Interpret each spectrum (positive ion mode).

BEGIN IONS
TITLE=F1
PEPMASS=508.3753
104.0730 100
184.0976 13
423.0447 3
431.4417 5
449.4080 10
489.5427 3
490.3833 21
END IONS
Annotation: Tentative composition C26H55NO6P+. A better scan would help confirm this. Some main peaks are unassigned, so the spectrum may be mixed. Retention 500 s.

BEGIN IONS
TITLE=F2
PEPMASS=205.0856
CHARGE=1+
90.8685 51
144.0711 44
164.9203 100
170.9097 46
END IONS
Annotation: Tentative composition C12H13O3+. A better scan would help confirm this. Retention 506 s.

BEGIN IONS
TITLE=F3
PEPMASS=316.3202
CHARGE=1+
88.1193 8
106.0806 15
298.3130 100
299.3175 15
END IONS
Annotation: Composition C19H42NO2+; not identified further. Retention 507 s.

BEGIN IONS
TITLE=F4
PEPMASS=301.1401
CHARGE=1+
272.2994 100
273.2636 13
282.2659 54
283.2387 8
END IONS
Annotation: Tentative composition C16H22NaO4+. Some main peaks are unassigned, so the spectrum may be mixed. Retention 512 s.

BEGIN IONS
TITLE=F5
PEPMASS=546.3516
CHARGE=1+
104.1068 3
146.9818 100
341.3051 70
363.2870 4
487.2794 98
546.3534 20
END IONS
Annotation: Probably LPC 18:0, C26H54NO7P, as [M+Na]+. (p = 0.74). Retention 517 s.
Peak formulas, by exact mass: m/z 146.9818 C2H5NaO4P+; m/z 341.3051 C21H41O3+; m/z 487.2794 C23H45NaO7P+ (C3H9N lost); m/z 546.3534 C26H54NNaO7P+ (precursor)

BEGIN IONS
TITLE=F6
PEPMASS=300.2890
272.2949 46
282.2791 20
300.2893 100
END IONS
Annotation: Ion C18H38NO2+, likely [M+H]+ of C18H37NO2; structure open. (p = 0.85). Retention 529 s.
Peak formulas, by exact mass: m/z 272.2949 C17H38NO+ (CO lost); m/z 282.2791 C18H36NO+ (H2O lost); m/z 300.2893 C18H38NO2+ (precursor)

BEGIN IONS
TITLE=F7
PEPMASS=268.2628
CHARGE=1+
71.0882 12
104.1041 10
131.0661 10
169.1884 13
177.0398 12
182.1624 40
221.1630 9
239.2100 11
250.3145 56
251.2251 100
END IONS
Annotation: Tentative composition C17H34NO+. Some main peaks are unassigned, so the spectrum may be mixed. Retention 534 s.

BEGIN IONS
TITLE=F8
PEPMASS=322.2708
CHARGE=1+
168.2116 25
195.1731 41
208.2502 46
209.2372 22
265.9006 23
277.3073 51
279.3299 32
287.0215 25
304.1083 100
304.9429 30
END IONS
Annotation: Composition C18H37NNaO2+; not identified further. This ion alone may not settle the call. Retention 536 s.

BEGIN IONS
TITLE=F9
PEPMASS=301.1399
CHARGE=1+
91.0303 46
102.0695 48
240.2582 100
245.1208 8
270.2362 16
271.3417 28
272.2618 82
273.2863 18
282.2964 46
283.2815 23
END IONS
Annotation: Tentative composition C16H22NaO4+. A better scan would help confirm this. Some main peaks are unassigned, so the spectrum may be mixed. Retention 545 s.

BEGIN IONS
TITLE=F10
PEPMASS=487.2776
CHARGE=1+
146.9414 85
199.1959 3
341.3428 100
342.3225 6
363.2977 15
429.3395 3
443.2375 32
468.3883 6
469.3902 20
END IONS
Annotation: Tentative composition C23H45NaO7P+. A better scan would help confirm this. Retention 546 s.

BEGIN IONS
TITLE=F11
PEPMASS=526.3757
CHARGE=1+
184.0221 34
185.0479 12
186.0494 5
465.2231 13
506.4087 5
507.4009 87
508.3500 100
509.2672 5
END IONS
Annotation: Composition C26H55NO7P+; not identified further. The selected precursor is its M+2 isotope peak. Retention 548 s.

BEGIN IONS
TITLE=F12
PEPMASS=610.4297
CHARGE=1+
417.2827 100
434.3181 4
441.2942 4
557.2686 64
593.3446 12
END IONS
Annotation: Ion C34H60NO8+, likely [M+NH4]+ of C34H56O8; structure open. Likely class: Prenol lipids. A better scan would help confirm this. (p = 0.93). Retention 562 s.
Peak formulas, by exact mass: m/z 417.2827 C22H41O7+
Possible structures for C34H56O8 [M+NH4]+ (probability): Cc1c(OC2OC(C(=O)O)C(O)C(O)C2O)cc2c(c1C)OC(C)(CCCC(C)CCCC(C)CCCC(C)C)CC2 (in silico), p=0.16; Cc1cc(OC2OC(C(=O)O)C(O)C(O)C2O)c(C)c2c1OC(C)(CCCC(C)CCCC(C)CCCC(C)C)CC2 (in silico), p=0.03; other, p=0.81

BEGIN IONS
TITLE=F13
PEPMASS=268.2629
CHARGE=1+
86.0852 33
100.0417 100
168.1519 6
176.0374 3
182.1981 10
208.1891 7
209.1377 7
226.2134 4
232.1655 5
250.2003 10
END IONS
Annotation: Tentative composition C17H34NO+. A better scan would help confirm this. Retention 568 s.

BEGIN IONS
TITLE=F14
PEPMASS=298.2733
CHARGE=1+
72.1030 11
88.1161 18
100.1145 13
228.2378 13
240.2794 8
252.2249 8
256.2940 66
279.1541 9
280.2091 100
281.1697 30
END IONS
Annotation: Tentative composition C18H36NO2+. Retention 573 s.

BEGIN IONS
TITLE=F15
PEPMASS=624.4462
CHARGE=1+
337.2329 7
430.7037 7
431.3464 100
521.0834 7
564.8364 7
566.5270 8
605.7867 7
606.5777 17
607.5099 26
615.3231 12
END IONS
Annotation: Tentative composition C35H62NO8+. A better scan would help confirm this. Retention 590 s.

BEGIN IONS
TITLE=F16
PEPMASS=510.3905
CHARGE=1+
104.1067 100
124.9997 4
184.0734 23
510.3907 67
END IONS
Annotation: Probably LPC O-18:0, C26H56NO6P, as [M+H]+. (p = 0.76). Retention 590 s.
Peak formulas, by exact mass: m/z 104.1067 C5H14NO+; m/z 124.9997 C2H6O4P+; m/z 184.0734 C5H15NO4P+; m/z 510.3907 C26H57NO6P+ (precursor)

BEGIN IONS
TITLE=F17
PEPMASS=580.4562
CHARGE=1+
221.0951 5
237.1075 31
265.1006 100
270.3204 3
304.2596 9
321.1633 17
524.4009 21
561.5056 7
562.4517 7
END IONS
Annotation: Tentative composition C34H62NO6+. A better scan would help confirm this. Retention 604 s.

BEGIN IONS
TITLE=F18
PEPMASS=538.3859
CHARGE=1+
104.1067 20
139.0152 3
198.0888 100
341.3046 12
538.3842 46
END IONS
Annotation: Ion C27H57NO7P+, likely [M+H]+ of C27H56NO7P; structure open. (p = 0.87). Retention 632 s.
Peak formulas, by exact mass: m/z 104.1067 C5H14NO+; m/z 198.0888 C6H17NO4P+; m/z 341.3046 C21H41O3+; m/z 538.3842 C27H57NO7P+ (precursor)
Possible structures (probability): CCCCCCCCCCCCCCCCOCC(COP(=O)([O-])OCCC[N+](C)(C)C)OC(C)=O as [M+H]+, p=0.07; CCCCCCCCCCCCCCCCOCC(COP(=O)(OC)OCC[N+](C)(C)C)OC(C)=O as [M]+, p=0.04; CCCCCCCCCCCCCCCCCC(=O)OCC(O)COP(=O)([O-])OCCC[N+](C)(C)C as [M+H]+, p=0.04; other, p=0.85

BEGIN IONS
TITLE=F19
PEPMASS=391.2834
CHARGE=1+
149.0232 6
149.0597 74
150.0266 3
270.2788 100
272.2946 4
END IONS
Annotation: Composition C24H39O4+; not identified further. A better scan would help confirm this. Some main peaks are unassigned, so the spectrum may be mixed. Retention 643 s.

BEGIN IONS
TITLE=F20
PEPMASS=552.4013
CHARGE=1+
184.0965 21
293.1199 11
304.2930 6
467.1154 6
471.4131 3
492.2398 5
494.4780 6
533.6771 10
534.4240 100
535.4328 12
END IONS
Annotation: Tentative composition C28H59NO7P+. Some main peaks are unassigned, so the spectrum may be mixed. Retention 663 s.

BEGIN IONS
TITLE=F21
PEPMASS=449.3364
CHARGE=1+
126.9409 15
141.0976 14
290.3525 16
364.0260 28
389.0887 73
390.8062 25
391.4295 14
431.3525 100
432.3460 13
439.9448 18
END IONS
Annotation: Tentative composition C26H45N2O4+. A better scan would help confirm this. Some main peaks are unassigned, so the spectrum may be mixed. Retention 675 s.

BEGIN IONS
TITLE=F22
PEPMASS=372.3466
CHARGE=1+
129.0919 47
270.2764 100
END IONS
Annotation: Composition C22H46NO3+; not identified further. A better scan would help confirm this. Some main peaks are unassigned, so the spectrum may be mixed. Retention 682 s.

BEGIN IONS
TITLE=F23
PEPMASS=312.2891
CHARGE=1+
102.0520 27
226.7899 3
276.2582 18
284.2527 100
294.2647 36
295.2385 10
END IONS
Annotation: Tentative composition C19H38NO2+. Some main peaks are unassigned, so the spectrum may be mixed. Retention 684 s.

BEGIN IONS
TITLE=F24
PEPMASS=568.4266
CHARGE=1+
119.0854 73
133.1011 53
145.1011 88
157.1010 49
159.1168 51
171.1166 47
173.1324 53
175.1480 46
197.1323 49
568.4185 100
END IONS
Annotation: Tentative formulas, best first: C36H59NO2P+ (score 0.12, explains 100%). By mass alone: 173.1324 C13H17+, 171.1166 C13H15+, 159.1168 C12H15+, 157.1010 C12H13+, 145.1011 C11H13+, 133.1011 C10H13+, 119.0854 C9H11+. Retention 685 s.

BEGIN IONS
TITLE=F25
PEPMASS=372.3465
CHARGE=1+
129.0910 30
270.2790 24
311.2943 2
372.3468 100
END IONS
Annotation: Tentative composition C22H46NO3+. A better scan would help confirm this. (p = 0.78). Retention 693 s.
Peak formulas, by exact mass: m/z 129.0910 C7H13O2+; m/z 270.2790 C17H36NO+; m/z 311.2943 C20H39O2+ (C2H7NO lost); m/z 372.3468 C22H46NO3+ (precursor)

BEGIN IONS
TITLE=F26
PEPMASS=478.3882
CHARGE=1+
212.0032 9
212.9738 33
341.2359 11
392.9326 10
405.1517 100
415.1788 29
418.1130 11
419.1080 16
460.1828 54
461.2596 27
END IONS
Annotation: Composition C29H52NO4+; not identified further. A better scan would help confirm this. Some main peaks are unassigned, so the spectrum may be mixed. Retention 697 s.

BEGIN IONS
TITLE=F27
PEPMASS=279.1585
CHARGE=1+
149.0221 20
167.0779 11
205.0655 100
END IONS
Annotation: Tentative composition C16H23O4+. Some main peaks are unassigned, so the spectrum may be mixed. Retention 700 s.

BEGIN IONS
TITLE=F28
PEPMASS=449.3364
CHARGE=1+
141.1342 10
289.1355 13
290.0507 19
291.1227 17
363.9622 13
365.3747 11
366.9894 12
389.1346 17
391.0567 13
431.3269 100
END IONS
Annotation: Tentative composition C26H45N2O4+. Retention 702 s.

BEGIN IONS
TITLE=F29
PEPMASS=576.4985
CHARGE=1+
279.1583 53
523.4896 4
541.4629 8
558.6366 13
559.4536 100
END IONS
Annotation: Tentative composition C36H66NO4+. A better scan would help confirm this. Some main peaks are unassigned, so the spectrum may be mixed. Retention 712 s.

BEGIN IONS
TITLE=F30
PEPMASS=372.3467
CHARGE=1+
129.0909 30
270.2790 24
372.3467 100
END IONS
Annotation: Tentative composition C22H46NO3+. A better scan would help confirm this. (p = 0.78). Retention 716 s.
Peak formulas, by exact mass: m/z 129.0909 C7H13O2+; m/z 270.2790 C17H36NO+; m/z 372.3467 C22H46NO3+ (precursor)

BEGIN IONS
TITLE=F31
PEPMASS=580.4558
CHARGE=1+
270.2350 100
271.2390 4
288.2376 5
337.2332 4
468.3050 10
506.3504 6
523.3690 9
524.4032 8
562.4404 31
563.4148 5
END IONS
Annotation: Tentative composition C34H62NO6+. (p = 0.54). Retention 724 s.
Peak formulas, by exact mass: m/z 270.2350 C20H30+•

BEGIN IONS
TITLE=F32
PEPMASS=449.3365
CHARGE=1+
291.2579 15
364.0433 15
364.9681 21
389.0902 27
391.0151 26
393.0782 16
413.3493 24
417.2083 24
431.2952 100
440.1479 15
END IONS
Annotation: Tentative composition C26H45N2O4+. A better scan would help confirm this. Some main peaks are unassigned, so the spectrum may be mixed. Retention 732 s.

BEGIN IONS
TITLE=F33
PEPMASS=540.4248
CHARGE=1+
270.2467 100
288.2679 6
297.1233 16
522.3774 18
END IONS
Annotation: Tentative composition C31H58NO6+. A better scan would help confirm this. Retention 746 s.

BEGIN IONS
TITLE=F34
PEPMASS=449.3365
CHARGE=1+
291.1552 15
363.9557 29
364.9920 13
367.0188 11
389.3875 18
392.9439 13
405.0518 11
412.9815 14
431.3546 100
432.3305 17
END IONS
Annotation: Tentative composition C26H45N2O4+. A better scan would help confirm this. Some main peaks are unassigned, so the spectrum may be mixed. Retention 769 s.

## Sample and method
Species: Homo sapiens
Study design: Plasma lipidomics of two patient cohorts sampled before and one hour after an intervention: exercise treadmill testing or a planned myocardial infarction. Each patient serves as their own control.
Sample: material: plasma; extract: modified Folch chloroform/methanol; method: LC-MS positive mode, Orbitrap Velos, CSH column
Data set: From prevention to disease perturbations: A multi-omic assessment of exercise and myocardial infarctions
